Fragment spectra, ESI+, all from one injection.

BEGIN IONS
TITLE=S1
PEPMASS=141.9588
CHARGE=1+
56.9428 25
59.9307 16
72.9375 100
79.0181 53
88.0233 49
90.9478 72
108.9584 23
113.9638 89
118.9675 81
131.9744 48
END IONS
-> Likely inorganic or metal-containing ion. Retention 436 s.

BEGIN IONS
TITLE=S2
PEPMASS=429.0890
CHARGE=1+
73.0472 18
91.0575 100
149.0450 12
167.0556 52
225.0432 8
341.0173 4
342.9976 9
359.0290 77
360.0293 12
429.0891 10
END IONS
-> Likely siloxane background ion. Retention 454 s.

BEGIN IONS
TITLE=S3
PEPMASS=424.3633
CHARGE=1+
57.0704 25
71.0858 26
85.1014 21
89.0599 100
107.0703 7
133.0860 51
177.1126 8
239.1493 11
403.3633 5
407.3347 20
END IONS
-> Tentatively Laureth-5, CCCCCCCCCCCCOCCOCCOCCOCCOCCO or a related isomer (C22H46O6, [M+NH4]+). Likely class: Organooxygen compounds. Retention 428 s.
Possible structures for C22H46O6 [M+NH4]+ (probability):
  Laureth-5, CCCCCCCCCCCCOCCOCCOCCOCCOCCO: 0.68
  CCCCCC(C)CCCCCOCCOCCOCCOCCOCCO: 0.07
  CCCCCCCCC(C)CCOCCOCCOCCOCCOCCO: 0.06
  CCCCCCC(C)CCCCOCCOCCOCCOCCOCCO: 0.03
  other: 0.16
Peak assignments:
  239.1493: C10H23O6+
  107.0703: C4H11O3+
  85.1014: C6H13+
  71.0858: C5H11+
  57.0704: C4H9+

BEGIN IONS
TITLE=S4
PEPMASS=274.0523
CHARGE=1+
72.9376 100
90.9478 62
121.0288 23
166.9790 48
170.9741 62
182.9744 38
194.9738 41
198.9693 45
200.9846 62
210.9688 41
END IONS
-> Likely inorganic or metal-containing ion. Retention 405 s.

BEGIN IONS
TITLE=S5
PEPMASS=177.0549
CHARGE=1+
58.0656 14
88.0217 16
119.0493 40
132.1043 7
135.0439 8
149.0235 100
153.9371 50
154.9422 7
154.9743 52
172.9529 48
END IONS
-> Likely formula C10H8O3 ([M+H]+, ion C10H9O3+). Some main peaks are unassigned, so the spectrum may be mixed. Retention 401 s.

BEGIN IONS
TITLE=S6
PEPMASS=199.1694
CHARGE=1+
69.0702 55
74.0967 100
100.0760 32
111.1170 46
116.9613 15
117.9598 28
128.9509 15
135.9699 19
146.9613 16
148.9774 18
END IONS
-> Tentative composition C12H23O2+. This spectrum alone may not be enough to confirm it. Some main peaks are unassigned, so the spectrum may be mixed. Retention 431 s.

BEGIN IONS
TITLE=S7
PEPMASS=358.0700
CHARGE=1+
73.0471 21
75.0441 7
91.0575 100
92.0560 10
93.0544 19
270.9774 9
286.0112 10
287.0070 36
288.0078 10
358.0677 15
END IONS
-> Not annotated. Retention 407 s.

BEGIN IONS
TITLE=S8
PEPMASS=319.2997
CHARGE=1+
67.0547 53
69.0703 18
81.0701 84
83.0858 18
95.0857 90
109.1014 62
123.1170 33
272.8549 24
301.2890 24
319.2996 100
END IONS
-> Likely formula C22H40O2 ([M+H-H2O]+, ion C22H39O+). Likely class: Fatty Acyls. Retention 439 s.
Peak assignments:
  319.2996: C22H39O+ (precursor)
  301.2890: C22H37+
  123.1170: C9H15+
  109.1014: C8H13+
  95.0857: C7H11+
  83.0858: C6H11+
  81.0701: C6H9+
  69.0703: C5H9+
  67.0547: C5H7+

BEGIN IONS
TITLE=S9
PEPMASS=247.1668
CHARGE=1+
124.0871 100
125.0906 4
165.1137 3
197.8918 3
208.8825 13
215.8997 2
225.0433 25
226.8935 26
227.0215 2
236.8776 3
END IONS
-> Tentative composition C12H19N6+. This spectrum alone may not be enough to confirm it. Retention 424 s.
Peak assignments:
  124.0871: C6H10N3+

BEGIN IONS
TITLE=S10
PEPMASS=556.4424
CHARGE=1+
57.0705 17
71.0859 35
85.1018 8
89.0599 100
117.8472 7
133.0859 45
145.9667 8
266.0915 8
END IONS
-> Likely Octaethylene glycol monododecyl ether, CCCCCCCCCCCCOCCOCCOCCOCCOCCOCCOCCOCCO or a close isomer (C28H58O9, [M+NH4]+). Likely class: Organooxygen compounds. Retention 424 s.
Possible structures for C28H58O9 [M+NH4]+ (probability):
  Octaethylene glycol monododecyl ether, CCCCCCCCCCCCOCCOCCOCCOCCOCCOCCOCCOCCO: 0.72
  other: 0.28
Peak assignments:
  133.0859: C6H13O3+
  89.0599: C4H9O2+
  85.1018: C6H13+
  71.0859: C5H11+
  57.0705: C4H9+

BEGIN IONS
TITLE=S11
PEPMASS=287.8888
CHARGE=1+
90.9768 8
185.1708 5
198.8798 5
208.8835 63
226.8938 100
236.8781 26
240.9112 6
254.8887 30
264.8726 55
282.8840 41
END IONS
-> Likely inorganic or metal-containing ion. Retention 409 s.

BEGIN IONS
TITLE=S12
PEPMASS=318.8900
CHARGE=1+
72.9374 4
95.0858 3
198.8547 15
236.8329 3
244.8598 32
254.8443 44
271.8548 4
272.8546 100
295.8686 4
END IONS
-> Likely inorganic or metal-containing ion. Retention 447 s.

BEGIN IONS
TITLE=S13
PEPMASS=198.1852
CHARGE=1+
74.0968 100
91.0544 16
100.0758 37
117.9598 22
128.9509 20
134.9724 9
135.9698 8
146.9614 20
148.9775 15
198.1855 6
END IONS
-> Likely formula C12H23NO ([M+H]+, ion C12H24NO+). Retention 399 s.
Peak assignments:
  198.1855: C12H24NO+ (precursor)
  100.0758: C5H10NO+
  91.0544: C7H7+
  74.0968: C4H12N+

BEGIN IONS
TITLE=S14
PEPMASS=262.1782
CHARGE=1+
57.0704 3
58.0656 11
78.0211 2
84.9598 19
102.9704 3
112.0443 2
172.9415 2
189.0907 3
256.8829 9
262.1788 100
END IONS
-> No confident match or formula. Retention 446 s.

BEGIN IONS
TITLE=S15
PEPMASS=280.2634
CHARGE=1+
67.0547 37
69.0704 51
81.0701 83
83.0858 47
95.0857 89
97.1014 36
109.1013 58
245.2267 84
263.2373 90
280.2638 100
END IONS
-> Tentatively the lipid FA 18:2 amide (C18H33NO, [M+H]+). Retention 437 s.
Peak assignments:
  280.2638: C18H34NO+ (precursor)
  263.2373: C18H31O+
  245.2267: C18H29+
  109.1013: C8H13+
  97.1014: C7H13+
  95.0857: C7H11+
  83.0858: C6H11+
  81.0701: C6H9+
  69.0704: C5H9+
  67.0547: C5H7+

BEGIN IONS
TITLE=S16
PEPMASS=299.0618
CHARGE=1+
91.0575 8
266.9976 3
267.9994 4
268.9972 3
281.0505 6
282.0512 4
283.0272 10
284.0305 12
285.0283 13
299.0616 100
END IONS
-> Likely metal adduct ion. Retention 406 s.

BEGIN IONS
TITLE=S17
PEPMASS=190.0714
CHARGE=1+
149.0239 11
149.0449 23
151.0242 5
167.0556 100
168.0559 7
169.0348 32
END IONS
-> Likely siloxane background ion. Retention 407 s.

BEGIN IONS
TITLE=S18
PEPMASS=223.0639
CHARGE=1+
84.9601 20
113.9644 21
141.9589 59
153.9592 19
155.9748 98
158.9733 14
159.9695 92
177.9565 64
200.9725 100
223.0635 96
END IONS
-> Likely inorganic or metal-containing ion. Retention 425 s.

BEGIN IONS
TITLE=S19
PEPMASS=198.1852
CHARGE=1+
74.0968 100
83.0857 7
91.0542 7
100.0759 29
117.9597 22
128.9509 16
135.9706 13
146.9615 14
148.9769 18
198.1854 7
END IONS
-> Likely formula C12H23NO ([M+H]+, ion C12H24NO+). Retention 437 s.
Peak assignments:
  198.1854: C12H24NO+ (precursor)
  100.0759: C5H10NO+
  91.0542: C7H7+
  83.0857: C6H11+
  74.0968: C4H12N+

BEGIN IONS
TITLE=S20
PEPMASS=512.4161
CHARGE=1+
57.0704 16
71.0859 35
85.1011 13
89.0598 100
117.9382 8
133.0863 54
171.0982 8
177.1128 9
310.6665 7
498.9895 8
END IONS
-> Tentatively Dodecylheptaglycol, CCCCCCCCCCCCOCCOCCOCCOCCOCCOCCOCCO or a related isomer (C26H54O8, [M+NH4]+). Likely class: Organooxygen compounds. Retention 425 s.
Possible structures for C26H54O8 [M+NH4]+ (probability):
  Dodecylheptaglycol, CCCCCCCCCCCCOCCOCCOCCOCCOCCOCCOCCO: 0.51
  other: 0.49
Peak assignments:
  177.1128: C8H17O4+
  133.0863: C6H13O3+
  89.0598: C4H9O2+
  85.1011: C6H13+
  71.0859: C5H11+
  57.0704: C4H9+

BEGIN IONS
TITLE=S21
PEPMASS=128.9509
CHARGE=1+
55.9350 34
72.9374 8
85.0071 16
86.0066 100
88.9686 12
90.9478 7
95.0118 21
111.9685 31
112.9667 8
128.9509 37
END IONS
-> Likely inorganic or metal-containing ion. This scan alone may not settle the call. Retention 417 s.

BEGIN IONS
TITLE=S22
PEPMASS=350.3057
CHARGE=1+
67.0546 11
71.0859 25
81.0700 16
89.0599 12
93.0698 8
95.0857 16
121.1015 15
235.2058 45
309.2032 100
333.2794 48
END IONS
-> Ion formula C22H40NO2+; adduct and structure open. Retention 431 s.
Peak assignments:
  333.2794: C22H37O2+
  235.2058: C16H27O+
  121.1015: C9H13+
  95.0857: C7H11+
  93.0698: C7H9+
  81.0700: C6H9+
  71.0859: C5H11+
  67.0546: C5H7+

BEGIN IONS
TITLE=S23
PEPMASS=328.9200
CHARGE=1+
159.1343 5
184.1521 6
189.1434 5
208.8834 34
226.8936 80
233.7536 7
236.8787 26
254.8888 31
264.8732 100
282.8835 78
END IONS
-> Likely inorganic or metal-containing ion. Retention 398 s.

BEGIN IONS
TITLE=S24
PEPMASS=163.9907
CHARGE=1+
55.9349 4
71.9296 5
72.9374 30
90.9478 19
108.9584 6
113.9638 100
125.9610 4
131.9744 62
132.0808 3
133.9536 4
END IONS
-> Likely inorganic or metal-containing ion. Retention 406 s.

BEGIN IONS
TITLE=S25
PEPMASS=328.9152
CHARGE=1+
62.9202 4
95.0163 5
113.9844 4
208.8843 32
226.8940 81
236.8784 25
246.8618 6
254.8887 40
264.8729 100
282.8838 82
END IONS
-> Likely inorganic or metal-containing ion. Retention 428 s.

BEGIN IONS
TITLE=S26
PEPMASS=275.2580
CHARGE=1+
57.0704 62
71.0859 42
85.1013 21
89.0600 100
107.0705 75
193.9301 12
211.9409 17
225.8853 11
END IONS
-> Likely 2-(2-dodecoxyethoxy)ethanol, CCCCCCCCCCCCOCCOCCO or a close isomer (C16H34O3, [M+H]+). Likely class: Organooxygen compounds. Retention 429 s.
Possible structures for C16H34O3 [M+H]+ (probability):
  2-(2-dodecoxyethoxy)ethanol, CCCCCCCCCCCCOCCOCCO: 0.76
  other: 0.24
Peak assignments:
  107.0705: C4H11O3+
  85.1013: C6H13+
  71.0859: C5H11+
  57.0704: C4H9+

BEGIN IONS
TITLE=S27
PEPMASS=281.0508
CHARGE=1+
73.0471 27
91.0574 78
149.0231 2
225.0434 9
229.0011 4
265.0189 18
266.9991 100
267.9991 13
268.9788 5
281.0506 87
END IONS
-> Likely siloxane background ion. Retention 406 s.

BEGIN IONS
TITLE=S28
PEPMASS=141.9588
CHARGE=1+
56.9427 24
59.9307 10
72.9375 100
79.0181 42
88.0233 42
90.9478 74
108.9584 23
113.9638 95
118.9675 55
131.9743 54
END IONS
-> Likely inorganic or metal-containing ion. Retention 396 s.

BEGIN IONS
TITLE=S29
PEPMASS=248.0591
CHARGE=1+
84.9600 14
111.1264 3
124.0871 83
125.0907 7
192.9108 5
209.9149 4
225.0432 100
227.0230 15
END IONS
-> Likely siloxane background ion. Retention 395 s.

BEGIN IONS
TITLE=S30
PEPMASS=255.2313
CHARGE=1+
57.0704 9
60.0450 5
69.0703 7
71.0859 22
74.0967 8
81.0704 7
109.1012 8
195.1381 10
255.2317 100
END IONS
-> No annotation. Retention 453 s.

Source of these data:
Instrument: Q Exactive
Run type: standard
Method: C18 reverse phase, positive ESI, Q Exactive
Project: ONR Primary Bile acids
Keywords: GNPS, Metabolomics, Bile acids
